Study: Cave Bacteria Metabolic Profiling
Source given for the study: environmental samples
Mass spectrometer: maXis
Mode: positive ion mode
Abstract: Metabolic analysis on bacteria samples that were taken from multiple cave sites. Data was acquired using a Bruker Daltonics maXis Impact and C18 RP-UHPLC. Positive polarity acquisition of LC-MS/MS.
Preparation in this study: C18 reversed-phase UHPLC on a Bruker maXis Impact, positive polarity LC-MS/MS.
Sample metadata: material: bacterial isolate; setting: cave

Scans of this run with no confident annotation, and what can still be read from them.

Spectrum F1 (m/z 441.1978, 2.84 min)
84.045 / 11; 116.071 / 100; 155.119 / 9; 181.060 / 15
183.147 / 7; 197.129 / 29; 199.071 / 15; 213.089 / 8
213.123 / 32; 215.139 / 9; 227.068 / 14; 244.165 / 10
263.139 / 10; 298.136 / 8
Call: Low-mass fragments fit 116.071 C5H10NO2+, 84.045 C4H6NO+.

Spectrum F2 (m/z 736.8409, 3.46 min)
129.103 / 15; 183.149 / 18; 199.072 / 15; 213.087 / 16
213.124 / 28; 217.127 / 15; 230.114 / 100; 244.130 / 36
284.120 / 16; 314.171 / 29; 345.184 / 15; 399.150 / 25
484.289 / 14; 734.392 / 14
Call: Not annotated.

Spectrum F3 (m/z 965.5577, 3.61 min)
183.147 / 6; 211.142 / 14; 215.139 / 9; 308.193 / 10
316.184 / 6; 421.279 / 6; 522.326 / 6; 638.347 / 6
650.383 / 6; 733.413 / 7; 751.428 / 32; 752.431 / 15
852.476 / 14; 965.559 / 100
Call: Likely formula C45H76N10O13 ([M+H]+, ion C45H77N10O13+). Class: Polypeptides.
Possible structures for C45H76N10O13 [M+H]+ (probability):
  CCC(C)C(N)C(=O)N1CCCC1C(=O)N1CCCC1C(=O)NC(CC(C)C)C(=O)NC(C(=O)NC(CCC(N)=O)C(=O)NC(C(=O)N1CCCC1C(=O)NC(C(=O)O)C(C)C)C(C)O)C(C)O 51%
  none of these 49%

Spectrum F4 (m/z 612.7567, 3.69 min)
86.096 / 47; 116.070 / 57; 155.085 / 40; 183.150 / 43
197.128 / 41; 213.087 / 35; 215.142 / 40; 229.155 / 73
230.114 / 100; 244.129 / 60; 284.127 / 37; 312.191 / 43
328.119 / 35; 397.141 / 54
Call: Low-mass fragments fit 116.070 C5H10NO2+, 86.096 C5H12N+. Possible markers: 86.096 (leucine or isoleucine immonium).

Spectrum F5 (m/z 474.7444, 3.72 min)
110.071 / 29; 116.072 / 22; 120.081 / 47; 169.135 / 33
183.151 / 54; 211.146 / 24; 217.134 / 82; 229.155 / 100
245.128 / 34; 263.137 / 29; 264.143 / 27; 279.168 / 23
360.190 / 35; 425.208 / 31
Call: Low-mass fragments fit 116.072 C5H10NO2+.

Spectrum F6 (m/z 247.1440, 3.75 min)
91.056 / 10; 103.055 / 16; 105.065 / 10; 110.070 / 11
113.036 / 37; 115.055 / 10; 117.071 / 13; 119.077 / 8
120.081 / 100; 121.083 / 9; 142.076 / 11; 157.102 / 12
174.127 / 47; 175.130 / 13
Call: Ion formula probably C14H19N2O2+.
Peak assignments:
  174.127: C12H16N+ (C2H3NO2 lost)
  157.102: C12H13+ (C2H6N2O2 lost)
  120.081: C8H10N+ (C6H9NO2 lost)
  117.071: C9H9+ (C5H10N2O2 lost)
  115.055: C9H7+ (C5H12N2O2 lost)
  113.036: C4H5N2O2+ (C10H14 lost)
  105.065: C3H9N2O2+ (C11H10 lost)
  103.055: C8H7+ (C6H12N2O2 lost)

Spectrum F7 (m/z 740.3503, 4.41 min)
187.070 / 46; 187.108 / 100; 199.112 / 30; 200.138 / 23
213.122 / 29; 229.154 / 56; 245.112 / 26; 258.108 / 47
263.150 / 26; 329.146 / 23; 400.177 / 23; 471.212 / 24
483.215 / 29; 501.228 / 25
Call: Unassigned.

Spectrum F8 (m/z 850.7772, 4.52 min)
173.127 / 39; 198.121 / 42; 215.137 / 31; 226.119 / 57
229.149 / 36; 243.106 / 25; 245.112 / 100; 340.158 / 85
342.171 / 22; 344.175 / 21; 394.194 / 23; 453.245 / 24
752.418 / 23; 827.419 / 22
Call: No confident match or formula.

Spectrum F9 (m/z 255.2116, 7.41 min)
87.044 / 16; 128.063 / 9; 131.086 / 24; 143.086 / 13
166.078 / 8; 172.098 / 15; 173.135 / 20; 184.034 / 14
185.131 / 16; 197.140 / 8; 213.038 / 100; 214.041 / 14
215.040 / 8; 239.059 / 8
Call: Ion formula probably C19H27+. A better scan would help confirm this. Much of the strong signal is not assigned to this ion.

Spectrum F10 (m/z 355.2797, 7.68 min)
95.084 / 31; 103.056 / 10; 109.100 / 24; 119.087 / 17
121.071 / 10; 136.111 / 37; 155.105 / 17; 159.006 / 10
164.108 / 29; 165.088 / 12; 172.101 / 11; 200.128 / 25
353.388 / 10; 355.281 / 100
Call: Unknown.
